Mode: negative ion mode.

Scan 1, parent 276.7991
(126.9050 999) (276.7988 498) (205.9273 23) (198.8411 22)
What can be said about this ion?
Likely inorganic or metal-containing ion. A better scan would help confirm this. (p = 0.78). tR 0.7 min.

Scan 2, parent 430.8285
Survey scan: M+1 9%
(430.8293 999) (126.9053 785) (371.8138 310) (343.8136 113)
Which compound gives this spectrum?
Likely inorganic or metal-containing ion. (p = 0.80). tR 5.0 min.

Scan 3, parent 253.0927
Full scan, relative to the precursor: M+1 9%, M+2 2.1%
(101.0254 999)[C4H5O3- (loss of C5H12O5)] (119.0339 557) (143.0367 416) (125.0236 336)[C6H5O3- (loss of C3H12O5)] (136.8736 300) (142.0264 292)[C6H6O4-•] (161.0411 239) (149.0456 168)[C5H9O5- (loss of C4H8O3)] (102.0276 159)
What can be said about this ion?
Ion formula probably C9H17O8-. A better scan would help confirm this. (p = 0.87). tR 0.4 min.
Possible structures (probability): 6-(2,3-dihydroxypropoxymethyl)oxane-2,3,4,5-tetrol, OCC(O)COCC1OC(O)C(O)C(O)C1O as [M-H]-: 12%; Quebrachitol, COC1C(O)C(O)C(O)C(O)C1O as [M+CH3COO]-: 10%; Methyl beta-galactoside, COC1OC(CO)C(O)C(O)C1O as [M+CH3COO]-: 4%; 3-(2,3-dihydroxypropoxy)-6-(hydroxymethyl)oxane-2,4,5-triol, OCC(O)COC1C(O)OC(CO)C(O)C1O as [M-H]-: 3%; other: 71%

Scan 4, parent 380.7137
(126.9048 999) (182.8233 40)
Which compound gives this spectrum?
Likely inorganic or metal-containing ion. A better scan would help confirm this. (p = 0.78) The spectrum may be mixed. tR 0.6 min.

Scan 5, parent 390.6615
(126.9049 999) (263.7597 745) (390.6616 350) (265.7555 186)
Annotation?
Likely inorganic or metal-containing ion. (p = 0.80). tR 0.7 min.

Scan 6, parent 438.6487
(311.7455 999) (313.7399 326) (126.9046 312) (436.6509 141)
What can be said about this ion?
Likely inorganic or metal-containing ion. A better scan would help confirm this. (p = 0.78). tR 0.8 min.

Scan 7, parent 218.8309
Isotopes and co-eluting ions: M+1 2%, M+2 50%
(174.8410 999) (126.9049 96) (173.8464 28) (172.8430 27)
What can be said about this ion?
Likely inorganic or metal-containing ion. (p = 0.80). tR 0.5 min.

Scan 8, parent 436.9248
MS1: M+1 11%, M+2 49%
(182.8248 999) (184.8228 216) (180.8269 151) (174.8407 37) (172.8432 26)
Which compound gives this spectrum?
Likely inorganic or metal-containing ion. (p = 0.80). tR 0.5 min.

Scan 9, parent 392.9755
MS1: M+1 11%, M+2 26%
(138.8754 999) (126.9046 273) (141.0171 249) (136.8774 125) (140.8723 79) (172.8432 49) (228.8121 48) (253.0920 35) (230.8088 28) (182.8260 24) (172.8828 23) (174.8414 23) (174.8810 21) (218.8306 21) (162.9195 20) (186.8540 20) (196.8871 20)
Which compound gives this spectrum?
Likely inorganic or metal-containing ion. (p = 0.80). tR 0.5 min.

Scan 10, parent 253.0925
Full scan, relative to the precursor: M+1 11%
(101.0243 999)[C4H5O3- (loss of C5H12O5)] (102.0549 296)
Annotation?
Ion C9H17O8-, likely [M-H]- of C9H18O8; structure open. A better scan would help confirm this. (p = 0.89). tR 0.4 min.
Possible structures for C9H18O8 [M-H]- (probability): OCC(O)COC1OC(CO)C(O)C(O)C1O: 39%; 2-(alpha-galactosyl)glycerol, OCC(CO)OC1OC(CO)C(O)C(O)C1O: 13%; Calditol, OCC(O)COC1C(O)C(O)C(O)C1(O)CO: 5%; 3-(2,3-dihydroxypropoxy)-6-(hydroxymethyl)oxane-2,4,5-triol, OCC(O)COC1C(O)OC(CO)C(O)C1O: 3%; other: 40%

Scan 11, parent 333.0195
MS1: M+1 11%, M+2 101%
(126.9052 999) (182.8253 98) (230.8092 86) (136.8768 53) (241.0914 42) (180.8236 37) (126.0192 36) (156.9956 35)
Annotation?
Ion formula probably C9H18BrO8-. A better scan would help confirm this. Some main peaks are unassigned, so the spectrum may be mixed. tR 0.5 min.

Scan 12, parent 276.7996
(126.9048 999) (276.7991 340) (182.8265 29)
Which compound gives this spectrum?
Likely inorganic or metal-containing ion. A better scan would help confirm this. (p = 0.78). tR 0.6 min.

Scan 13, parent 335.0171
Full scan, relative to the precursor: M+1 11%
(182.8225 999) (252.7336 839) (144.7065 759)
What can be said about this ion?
Likely inorganic or metal-containing ion. A better scan would help confirm this. (p = 0.78). tR 0.4 min.

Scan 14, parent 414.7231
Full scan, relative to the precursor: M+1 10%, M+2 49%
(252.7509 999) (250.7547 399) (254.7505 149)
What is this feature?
Likely inorganic or metal-containing ion. (p = 0.80). tR 5.2 min.

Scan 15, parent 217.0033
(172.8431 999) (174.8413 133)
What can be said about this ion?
Likely inorganic or metal-containing ion. (p = 0.80) The spectrum may be mixed. tR 0.6 min.

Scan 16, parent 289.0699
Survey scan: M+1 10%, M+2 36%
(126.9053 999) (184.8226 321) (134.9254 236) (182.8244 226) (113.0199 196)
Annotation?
Ion formula C9H18ClO8-; adduct and structure open. This ion alone may not settle the call. Some main peaks are unassigned, so the spectrum may be mixed. tR 0.5 min.

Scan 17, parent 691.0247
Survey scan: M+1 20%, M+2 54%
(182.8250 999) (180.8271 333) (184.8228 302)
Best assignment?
Likely inorganic or metal-containing ion. (p = 0.80). tR 0.5 min.

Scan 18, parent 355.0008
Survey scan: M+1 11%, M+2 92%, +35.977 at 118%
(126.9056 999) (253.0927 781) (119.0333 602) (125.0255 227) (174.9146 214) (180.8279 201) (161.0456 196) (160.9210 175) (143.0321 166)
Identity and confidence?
Ion formula probably C9H17BrNaO8-. This ion alone may not settle the call. tR 0.6 min.

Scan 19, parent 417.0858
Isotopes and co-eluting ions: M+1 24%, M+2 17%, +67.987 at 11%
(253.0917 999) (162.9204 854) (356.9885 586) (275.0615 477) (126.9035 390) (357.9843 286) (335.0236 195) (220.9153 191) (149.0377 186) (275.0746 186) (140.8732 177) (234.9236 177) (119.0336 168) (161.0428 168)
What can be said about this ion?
Likely inorganic or metal-containing ion. A better scan would help confirm this. (p = 0.78). tR 0.6 min.

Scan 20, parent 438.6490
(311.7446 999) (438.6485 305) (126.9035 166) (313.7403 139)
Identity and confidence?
Likely inorganic or metal-containing ion. A better scan would help confirm this. (p = 0.78). tR 0.8 min.

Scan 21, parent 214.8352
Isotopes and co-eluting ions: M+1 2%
(170.8450 999)[CHBr2- (loss of CO2)] (172.8428 267)
Annotation?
Likely Dibromoacetic acid, O=C(O)C(Br)Br (C2H2Br2O2, [M-H]-). Likely class: Carboxylic acids and derivatives. (p = 0.81). tR 0.6 min.
Possible structures for C2H2Br2O2 [M-H]- (probability): Dibromoacetic acid, O=C(O)C(Br)Br: 81%; other: 19%

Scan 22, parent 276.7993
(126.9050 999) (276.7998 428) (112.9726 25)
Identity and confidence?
Likely inorganic or metal-containing ion. A better scan would help confirm this. (p = 0.78). tR 0.7 min.

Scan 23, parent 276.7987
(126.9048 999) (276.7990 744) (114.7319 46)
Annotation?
Likely inorganic or metal-containing ion. A better scan would help confirm this. (p = 0.76). tR 0.8 min.

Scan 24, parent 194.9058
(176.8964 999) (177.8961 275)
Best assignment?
Likely inorganic or metal-containing ion. (p = 0.80). tR 0.1 min.

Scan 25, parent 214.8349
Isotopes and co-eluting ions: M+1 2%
(170.8449 999)[CHBr2- (loss of CO2)] (172.8431 420)
Identity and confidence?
Likely Dibromoacetic acid, O=C(O)C(Br)Br (C2H2Br2O2, [M-H]-). Likely class: Carboxylic acids and derivatives. (p = 0.81). tR 0.5 min.
Possible structures for C2H2Br2O2 [M-H]- (probability): Dibromoacetic acid, O=C(O)C(Br)Br: 81%; other: 19%

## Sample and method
Species: Asparagopsis taxiformis
Instrument: Bruker timsTOF
Sample metadata: sampling year: 2021; time: Summer; material: gametophyte thalli; sample source: sample; temp: 29
Study: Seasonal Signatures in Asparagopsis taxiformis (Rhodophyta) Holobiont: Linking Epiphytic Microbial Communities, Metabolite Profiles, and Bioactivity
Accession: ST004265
